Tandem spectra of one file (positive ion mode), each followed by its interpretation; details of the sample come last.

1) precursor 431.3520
dominant (> 70 %): 167.0706 [C9H11O3+] | major (30–70 %): 151.0781, 165.0537 [C9H9O3+], 165.0905 [C10H13O2+], 193.0855 [C11H13O3+] | minor (10–30 %): 137.0590 [C8H9O2+], 181.0865 [C10H13O3+], 189.0860, 191.1061 [C12H15O2+], 207.1011 [C12H15O3+]
-> Tentative composition C28H47O3+. Estimated probability 0.72. It comes off at 552 s.
Chance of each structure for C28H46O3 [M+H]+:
CC1=C(C)C2=C(CCC(C)(CCCC(C)CCCC(C)CCCC(C)C)O2)C(=O)C1=O 0.11
CC(=CCC1=C(O)C(C)=C(C)C(=O)C1=O)CCCC(C)CCCC(C)CCCC(C)C 0.06
Cc1c(O)cc2c(c1C)OC(C)(CCCC(C)CCCC(C)CCCC(C)C)CC2=O 0.05
Cc1c(O)cc2c(c1C=O)OC(C)(CCCC(C)CCCC(C)CCCC(C)C)CC2 0.03
something else 0.75

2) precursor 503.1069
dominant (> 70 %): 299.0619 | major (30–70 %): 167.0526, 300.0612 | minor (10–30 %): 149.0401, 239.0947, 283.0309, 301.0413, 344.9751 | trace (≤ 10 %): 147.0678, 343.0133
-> Reads as siloxane background ion. Estimated probability 0.95. It comes off at 542 s.

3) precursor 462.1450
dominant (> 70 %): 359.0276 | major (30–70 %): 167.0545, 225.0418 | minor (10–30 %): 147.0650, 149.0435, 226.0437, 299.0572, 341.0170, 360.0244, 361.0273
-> Reads as siloxane background ion. Estimated probability 0.95. It comes off at 546 s.

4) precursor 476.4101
dominant (> 70 %): 167.0700 [C9H11O3+] | major (30–70 %): 431.3518 [C28H47O3+] | minor (10–30 %): 151.0743 [C9H11O2+], 165.0542 [C9H9O3+], 165.0887, 181.0844, 193.0860 [C11H13O3+], 207.1019 [C12H15O3+], 235.1325 [C14H19O3+], 432.3539
-> Tentative composition C30H54NO3+. A better scan would help confirm this. Estimated probability 0.81. It comes off at 552 s.

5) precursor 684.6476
dominant (> 70 %): 282.2788 [C18H36NO+] | major (30–70 %): 264.2680 [C18H34N+], 300.2892 [C18H38NO2+], 666.6373 [C42H84NO4+] | minor (10–30 %): 252.2679 [C17H34N+], 265.2536 [C18H33O+], 283.2801, 301.2899, 648.6289 [C42H82NO3+], 667.6447
-> Tentatively the lipid Cer 42:0;O4 (C42H85NO5, [M+H]+). Estimated probability 0.53. It comes off at 560 s.

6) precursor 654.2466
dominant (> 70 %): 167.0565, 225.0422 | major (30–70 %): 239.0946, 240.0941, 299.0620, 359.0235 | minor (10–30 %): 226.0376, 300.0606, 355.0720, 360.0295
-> Reads as siloxane background ion. A better scan would help confirm this. Estimated probability 0.93. It comes off at 557 s.

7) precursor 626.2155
dominant (> 70 %): 299.0614 | major (30–70 %): 223.0625, 225.0418, 285.0125, 355.0702, 623.0358 | minor (10–30 %): 300.0647, 303.0194, 356.0764, 359.0273
-> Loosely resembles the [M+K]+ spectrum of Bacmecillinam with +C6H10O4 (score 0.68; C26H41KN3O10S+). It comes off at 559 s.

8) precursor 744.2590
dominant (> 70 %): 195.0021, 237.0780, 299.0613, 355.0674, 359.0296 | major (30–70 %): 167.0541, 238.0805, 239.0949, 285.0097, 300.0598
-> Reads as siloxane background ion. Estimated probability 0.95. It comes off at 559 s.

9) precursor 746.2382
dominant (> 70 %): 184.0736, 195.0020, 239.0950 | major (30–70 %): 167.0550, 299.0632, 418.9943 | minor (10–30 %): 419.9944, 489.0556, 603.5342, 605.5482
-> No confident match or formula. It comes off at 537 s.

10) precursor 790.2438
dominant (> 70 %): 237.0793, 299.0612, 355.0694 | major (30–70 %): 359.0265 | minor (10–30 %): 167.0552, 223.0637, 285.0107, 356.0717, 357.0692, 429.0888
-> Reads as siloxane background ion. Estimated probability 0.95. It comes off at 588 s.

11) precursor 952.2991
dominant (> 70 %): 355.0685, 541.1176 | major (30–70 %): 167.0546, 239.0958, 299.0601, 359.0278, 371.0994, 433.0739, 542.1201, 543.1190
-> Reads as siloxane background ion. A better scan would help confirm this. Estimated probability 0.93. It comes off at 593 s.

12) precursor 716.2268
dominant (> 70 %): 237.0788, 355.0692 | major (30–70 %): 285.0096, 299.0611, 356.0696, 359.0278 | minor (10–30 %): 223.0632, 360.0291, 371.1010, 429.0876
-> Reads as siloxane background ion. Estimated probability 0.95. It comes off at 558 s.

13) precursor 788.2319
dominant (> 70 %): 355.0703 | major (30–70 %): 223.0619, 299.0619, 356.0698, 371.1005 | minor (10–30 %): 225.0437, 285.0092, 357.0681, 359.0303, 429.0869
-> Reads as siloxane background ion. Estimated probability 0.95. It comes off at 584 s.

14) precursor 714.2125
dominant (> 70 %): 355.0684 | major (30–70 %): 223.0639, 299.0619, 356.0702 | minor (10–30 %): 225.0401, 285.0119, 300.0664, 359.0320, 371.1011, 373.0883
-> Reads as siloxane background ion. Estimated probability 0.95. It comes off at 555 s.

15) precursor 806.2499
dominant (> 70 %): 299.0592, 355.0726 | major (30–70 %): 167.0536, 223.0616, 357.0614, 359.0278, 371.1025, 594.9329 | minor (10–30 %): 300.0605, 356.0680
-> Reads as siloxane background ion. Estimated probability 0.95. It comes off at 541 s.

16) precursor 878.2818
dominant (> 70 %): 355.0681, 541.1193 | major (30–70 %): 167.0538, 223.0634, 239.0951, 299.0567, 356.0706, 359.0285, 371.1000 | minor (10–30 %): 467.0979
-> Reads as siloxane background ion. Estimated probability 0.95. It comes off at 565 s.

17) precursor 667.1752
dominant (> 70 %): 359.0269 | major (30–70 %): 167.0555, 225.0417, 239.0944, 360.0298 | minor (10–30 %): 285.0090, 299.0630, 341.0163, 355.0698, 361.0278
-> Reads as siloxane background ion. Estimated probability 0.95. It comes off at 560 s.

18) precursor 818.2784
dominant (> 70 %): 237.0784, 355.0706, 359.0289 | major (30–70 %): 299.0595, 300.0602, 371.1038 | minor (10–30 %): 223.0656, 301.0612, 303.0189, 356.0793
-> Reads as siloxane background ion. A better scan would help confirm this. Estimated probability 0.93. It comes off at 586 s.

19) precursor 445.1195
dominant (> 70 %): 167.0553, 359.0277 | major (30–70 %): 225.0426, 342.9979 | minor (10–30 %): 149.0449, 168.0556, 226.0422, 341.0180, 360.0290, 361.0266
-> Reads as siloxane background ion. Estimated probability 0.95. It comes off at 546 s.

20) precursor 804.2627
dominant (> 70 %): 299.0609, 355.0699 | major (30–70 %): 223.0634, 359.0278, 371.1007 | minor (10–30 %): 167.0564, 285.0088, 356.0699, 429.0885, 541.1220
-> Reads as siloxane background ion. Estimated probability 0.95. It comes off at 542 s.

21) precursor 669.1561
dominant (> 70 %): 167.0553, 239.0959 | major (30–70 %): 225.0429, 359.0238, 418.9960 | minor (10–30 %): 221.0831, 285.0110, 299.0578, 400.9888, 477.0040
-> Reads as siloxane background ion. Estimated probability 0.95. It comes off at 552 s.

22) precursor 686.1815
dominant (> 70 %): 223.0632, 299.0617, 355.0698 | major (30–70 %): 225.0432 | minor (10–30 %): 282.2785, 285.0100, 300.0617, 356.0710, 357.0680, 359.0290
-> Reads as siloxane background ion. Estimated probability 0.95. It comes off at 555 s.

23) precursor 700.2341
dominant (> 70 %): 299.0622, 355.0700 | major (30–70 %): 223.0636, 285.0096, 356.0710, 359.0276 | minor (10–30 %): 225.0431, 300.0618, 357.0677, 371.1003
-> Reads as siloxane background ion. Estimated probability 0.95. It comes off at 586 s.

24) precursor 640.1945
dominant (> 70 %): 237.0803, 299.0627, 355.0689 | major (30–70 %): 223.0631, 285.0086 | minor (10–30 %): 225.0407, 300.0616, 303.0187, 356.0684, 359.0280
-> Reads as siloxane background ion. Estimated probability 0.95. It comes off at 535 s.

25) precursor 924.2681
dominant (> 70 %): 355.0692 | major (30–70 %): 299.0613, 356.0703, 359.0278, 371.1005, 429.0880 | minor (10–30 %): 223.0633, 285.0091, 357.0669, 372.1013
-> Reads as siloxane background ion. Estimated probability 0.95. It comes off at 592 s.

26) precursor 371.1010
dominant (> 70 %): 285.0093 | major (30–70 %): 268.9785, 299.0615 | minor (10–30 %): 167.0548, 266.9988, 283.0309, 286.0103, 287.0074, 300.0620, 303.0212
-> Reads as siloxane background ion. Estimated probability 0.95. It comes off at 557 s.

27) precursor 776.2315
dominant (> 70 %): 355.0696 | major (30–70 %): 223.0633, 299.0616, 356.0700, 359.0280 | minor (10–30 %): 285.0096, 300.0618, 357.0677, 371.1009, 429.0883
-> Reads as siloxane background ion. Estimated probability 0.95. It comes off at 542 s.

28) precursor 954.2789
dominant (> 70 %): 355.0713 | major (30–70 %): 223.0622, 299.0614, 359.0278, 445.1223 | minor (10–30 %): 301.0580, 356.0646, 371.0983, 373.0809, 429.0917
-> Reads as siloxane background ion. Estimated probability 0.95. It comes off at 548 s.

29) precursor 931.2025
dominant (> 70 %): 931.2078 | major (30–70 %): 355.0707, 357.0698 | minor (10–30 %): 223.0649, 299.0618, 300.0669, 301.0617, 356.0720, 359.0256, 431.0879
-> Reads as siloxane background ion. Estimated probability 0.95. It comes off at 549 s.

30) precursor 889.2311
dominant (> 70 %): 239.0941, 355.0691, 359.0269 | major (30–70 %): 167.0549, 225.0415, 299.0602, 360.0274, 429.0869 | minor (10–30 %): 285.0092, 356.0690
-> Reads as siloxane background ion. Estimated probability 0.95. It comes off at 594 s.

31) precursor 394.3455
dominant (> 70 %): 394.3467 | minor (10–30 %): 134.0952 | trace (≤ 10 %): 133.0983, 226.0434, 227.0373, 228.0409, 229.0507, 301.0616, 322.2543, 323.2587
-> Tentative composition C28H44N+. It comes off at 541 s.

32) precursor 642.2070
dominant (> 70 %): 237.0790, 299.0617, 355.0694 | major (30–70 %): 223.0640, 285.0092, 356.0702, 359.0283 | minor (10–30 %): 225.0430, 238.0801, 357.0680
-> Reads as siloxane background ion. Estimated probability 0.95. It comes off at 534 s.

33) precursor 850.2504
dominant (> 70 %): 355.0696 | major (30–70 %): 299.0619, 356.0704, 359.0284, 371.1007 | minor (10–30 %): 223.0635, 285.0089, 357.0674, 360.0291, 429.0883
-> Reads as siloxane background ion. Estimated probability 0.95. It comes off at 565 s.

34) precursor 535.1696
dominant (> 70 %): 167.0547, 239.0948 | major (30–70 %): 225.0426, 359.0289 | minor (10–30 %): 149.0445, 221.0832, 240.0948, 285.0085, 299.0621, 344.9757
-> Reads as siloxane background ion. Estimated probability 0.95. It comes off at 541 s.

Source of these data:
Mass spectrometer: maXis
Method: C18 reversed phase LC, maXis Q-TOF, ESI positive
Run type: blank
Data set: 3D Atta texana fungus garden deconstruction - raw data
